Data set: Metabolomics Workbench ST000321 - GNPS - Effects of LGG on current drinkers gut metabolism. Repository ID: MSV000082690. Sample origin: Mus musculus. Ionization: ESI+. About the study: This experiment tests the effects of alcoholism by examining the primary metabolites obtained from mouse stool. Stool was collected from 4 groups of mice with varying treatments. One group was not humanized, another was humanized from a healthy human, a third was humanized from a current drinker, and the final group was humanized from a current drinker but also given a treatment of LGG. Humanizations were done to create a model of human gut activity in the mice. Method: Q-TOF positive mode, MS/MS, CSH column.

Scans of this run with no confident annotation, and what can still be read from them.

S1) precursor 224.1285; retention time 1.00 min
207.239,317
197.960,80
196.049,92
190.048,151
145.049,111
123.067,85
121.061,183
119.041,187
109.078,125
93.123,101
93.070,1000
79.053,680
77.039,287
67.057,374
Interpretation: Ion formula C12H18NO3+; adduct and structure open.

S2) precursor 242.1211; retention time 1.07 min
214.844,22
214.087,33
196.080,35
188.927,23
179.094,24
178.067,66
143.071,24
138.044,53
106.097,108
106.065,1000 C7H8N+ loss of C5H12O2S
93.074,37
93.053,72
80.046,63
46.071,42
Interpretation: Best ion formula, uncertain: C12H20NO2S+. The call may need more than this one scan. Estimated probability 0.71.

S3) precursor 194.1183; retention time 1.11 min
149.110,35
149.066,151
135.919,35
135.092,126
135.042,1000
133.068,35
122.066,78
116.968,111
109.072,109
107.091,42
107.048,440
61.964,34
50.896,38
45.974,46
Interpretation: Ion formula C11H16NO2+; adduct and structure open. A better scan would help confirm this. Some main peaks are unassigned, so the spectrum may be mixed.

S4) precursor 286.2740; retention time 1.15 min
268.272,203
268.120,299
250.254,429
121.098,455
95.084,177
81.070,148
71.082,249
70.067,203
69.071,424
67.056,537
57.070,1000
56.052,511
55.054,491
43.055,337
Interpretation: Ion C17H36NO2+, likely [M+H]+ of C17H35NO2; structure open.

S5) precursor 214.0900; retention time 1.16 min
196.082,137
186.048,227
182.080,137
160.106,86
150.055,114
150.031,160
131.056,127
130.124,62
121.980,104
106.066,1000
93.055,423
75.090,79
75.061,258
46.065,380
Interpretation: Ion C10H16NO2S+, likely [M+H]+ of C10H15NO2S; structure open.

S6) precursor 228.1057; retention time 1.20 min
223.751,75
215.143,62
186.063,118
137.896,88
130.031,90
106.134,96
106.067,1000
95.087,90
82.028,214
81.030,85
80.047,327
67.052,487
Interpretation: Best ion formula, uncertain: C11H18NO2S+. A better scan would help confirm this. Some main peaks are unassigned, so the spectrum may be mixed.

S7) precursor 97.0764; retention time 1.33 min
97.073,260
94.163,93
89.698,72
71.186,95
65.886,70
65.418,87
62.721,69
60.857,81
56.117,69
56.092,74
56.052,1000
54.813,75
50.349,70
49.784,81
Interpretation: Ion formula C5H9N2+; adduct and structure open. A better scan would help confirm this. Some main peaks are unassigned, so the spectrum may be mixed.

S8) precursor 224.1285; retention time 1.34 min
206.096,61
182.071,43
165.059,175
141.958,68
141.935,91
131.114,43
121.062,73
119.061,136
96.946,59
93.114,116
93.069,1000 C7H9+ loss of C5H9NO3
91.061,68
77.037,211
53.991,46
Interpretation: Best ion formula, uncertain: C12H18NO3+. Estimated probability 0.88.

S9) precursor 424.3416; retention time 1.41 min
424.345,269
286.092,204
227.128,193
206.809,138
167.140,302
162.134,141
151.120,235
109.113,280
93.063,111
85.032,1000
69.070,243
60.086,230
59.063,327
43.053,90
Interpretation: Best ion formula, uncertain: C25H46NO4+. A better scan would help confirm this. Some main peaks are unassigned, so the spectrum may be mixed.

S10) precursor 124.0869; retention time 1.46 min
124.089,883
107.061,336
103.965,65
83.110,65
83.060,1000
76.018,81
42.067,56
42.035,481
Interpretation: Mass differences fit NH3 to 107.061. Fragments with one fitting formula: 107.061 C6H7N2+, 83.060 C4H7N2+.

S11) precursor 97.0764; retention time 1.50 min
97.077,137
94.019,46
80.937,89
70.064,89 C4H8N+ loss of HCN
56.076,90
56.048,1000 C3H6N+ loss of C2H3N
44.051,81
Interpretation: Best ion formula, uncertain: C5H9N2+. A better scan would help confirm this. Estimated probability 0.90.

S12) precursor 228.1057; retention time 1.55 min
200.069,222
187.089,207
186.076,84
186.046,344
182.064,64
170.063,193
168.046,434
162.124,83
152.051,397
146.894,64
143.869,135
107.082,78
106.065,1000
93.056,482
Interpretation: Best ion formula, uncertain: C11H18NO2S+.

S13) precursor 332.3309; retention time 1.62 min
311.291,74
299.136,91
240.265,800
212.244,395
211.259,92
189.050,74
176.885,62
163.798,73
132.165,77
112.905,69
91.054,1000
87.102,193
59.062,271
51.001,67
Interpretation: [M]+ of C23H42N; probably Benzyl-dimethyl-tetradecylammonium, CCCCCCCCCCCCCC[N+](C)(C)Cc1ccccc1 or a near isomer. Some main peaks are unassigned, so the spectrum may be mixed.

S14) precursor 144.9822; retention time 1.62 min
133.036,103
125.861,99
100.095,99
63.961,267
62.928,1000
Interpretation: Likely inorganic or metal-containing ion. Estimated probability 0.65.

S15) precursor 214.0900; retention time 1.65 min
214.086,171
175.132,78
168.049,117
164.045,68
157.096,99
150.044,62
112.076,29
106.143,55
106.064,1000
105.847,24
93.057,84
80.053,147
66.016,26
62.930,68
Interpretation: Ion formula C10H16NO2S+; adduct and structure open. A better scan would help confirm this.

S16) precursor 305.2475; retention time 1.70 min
269.221,227
226.143,130
199.143,369
196.935,84
159.852,100
151.152,143
145.104,111
105.067,185
81.075,152
71.049,229 C4H7O+
45.069,110 C3H9+
45.033,229 C2H5O+
43.054,1000 C3H7+
43.023,126
Interpretation: Best ion formula, uncertain: C20H33O2+. Estimated probability 0.80.

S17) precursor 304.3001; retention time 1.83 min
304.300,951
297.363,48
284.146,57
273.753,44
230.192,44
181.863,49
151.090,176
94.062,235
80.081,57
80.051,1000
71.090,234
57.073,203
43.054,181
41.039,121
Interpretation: Ion formula C21H38N+; adduct and structure open. A better scan would help confirm this.

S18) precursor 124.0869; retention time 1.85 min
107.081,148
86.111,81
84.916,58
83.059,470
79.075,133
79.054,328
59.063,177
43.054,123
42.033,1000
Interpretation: Ion formula C6H10N3+; adduct and structure open. A better scan would help confirm this.

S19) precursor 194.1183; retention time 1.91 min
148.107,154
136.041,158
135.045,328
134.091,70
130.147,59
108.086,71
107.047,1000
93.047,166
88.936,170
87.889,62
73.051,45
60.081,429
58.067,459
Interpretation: Ion formula C11H16NO2+; adduct and structure open. Some main peaks are unassigned, so the spectrum may be mixed.

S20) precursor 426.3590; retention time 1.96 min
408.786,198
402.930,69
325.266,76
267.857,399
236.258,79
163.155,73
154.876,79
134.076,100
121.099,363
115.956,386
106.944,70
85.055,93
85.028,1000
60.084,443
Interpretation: Ion formula C25H48NO4+; adduct and structure open. Some main peaks are unassigned, so the spectrum may be mixed.

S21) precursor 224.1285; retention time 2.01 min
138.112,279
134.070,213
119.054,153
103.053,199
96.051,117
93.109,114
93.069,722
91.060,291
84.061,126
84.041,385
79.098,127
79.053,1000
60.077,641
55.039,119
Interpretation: Best ion formula, uncertain: C12H18NO3+.

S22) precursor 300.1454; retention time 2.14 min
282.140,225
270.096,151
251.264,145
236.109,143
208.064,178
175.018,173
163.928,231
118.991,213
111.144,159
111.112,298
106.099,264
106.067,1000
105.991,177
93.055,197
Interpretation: Fragments with one fitting formula: 93.055 C3H9O3+.

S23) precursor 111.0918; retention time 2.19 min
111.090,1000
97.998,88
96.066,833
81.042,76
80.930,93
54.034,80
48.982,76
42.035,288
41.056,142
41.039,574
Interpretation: Fragments with one fitting formula: 54.034 C3H4N+, 41.039 C3H5+.

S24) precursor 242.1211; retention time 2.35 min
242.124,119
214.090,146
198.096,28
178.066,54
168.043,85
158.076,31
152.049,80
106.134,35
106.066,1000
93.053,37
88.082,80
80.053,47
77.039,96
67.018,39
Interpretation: Mass differences fit C2H4 to 214.090. Fragments with one fitting formula: 77.039 C6H5+.

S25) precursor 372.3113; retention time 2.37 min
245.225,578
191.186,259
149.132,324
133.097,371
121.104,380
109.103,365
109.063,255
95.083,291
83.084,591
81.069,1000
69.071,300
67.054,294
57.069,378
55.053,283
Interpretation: Ion formula C21H42NO4+; adduct and structure open.

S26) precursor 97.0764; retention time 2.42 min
97.077,635 precursor
87.071,89
82.973,103
56.999,91
56.072,108
56.049,1000 C3H6N+ loss of C2H3N
44.954,74
43.054,529 C3H7+ loss of C2H2N2
42.034,189 C2H4N+ loss of C3H5N
Interpretation: Best ion formula, uncertain: C5H9N2+. Estimated probability 0.67.

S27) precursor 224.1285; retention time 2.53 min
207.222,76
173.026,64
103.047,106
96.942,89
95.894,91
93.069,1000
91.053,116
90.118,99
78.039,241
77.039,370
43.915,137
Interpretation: Ion formula C12H18NO3+; adduct and structure open.

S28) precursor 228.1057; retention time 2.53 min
186.105,85
186.051,472
180.039,32
173.908,34
173.883,46
164.051,156
133.179,47
106.064,1000 C7H8N+ loss of C4H10O2S
95.087,258
93.054,69
76.056,29
68.908,26
Interpretation: Best ion formula, uncertain: C11H18NO2S+. The call may need more than this one scan. Estimated probability 0.79.

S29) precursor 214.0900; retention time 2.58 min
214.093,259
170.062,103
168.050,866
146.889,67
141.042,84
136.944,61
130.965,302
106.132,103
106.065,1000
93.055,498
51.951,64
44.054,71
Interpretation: Ion formula C10H16NO2S+; adduct and structure open. A better scan would help confirm this. Some main peaks are unassigned, so the spectrum may be mixed.
